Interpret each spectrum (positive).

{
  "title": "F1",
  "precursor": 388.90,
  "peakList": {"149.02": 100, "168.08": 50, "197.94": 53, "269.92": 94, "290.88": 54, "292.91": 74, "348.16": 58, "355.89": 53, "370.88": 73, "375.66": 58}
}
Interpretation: Likely inorganic or metal-containing ion. Eluted at 75 s.

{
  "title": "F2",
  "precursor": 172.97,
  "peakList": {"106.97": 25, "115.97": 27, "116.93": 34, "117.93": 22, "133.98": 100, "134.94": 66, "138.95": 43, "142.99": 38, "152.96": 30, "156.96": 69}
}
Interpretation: Likely inorganic or metal-containing ion. Eluted at 76 s.

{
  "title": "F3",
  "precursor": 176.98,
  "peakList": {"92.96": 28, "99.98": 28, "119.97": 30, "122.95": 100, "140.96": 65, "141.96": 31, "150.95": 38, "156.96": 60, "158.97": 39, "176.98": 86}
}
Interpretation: Likely inorganic or metal-containing ion. Eluted at 76 s.

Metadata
Source: Homo sapiens
Instrument: maXis
Preparation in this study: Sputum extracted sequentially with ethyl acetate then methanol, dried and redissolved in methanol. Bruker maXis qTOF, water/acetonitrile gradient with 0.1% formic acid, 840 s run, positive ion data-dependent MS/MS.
Method: Bruker maXis qTOF, positive mode, LC-MS/MS
Material: sputum
Clinical group: cystic fibrosis
Extract: ethyl acetate then methanol
Study: CF Sputum Samples Exacerbation Longitudinal
Keywords: cystic fibrosis, sputum
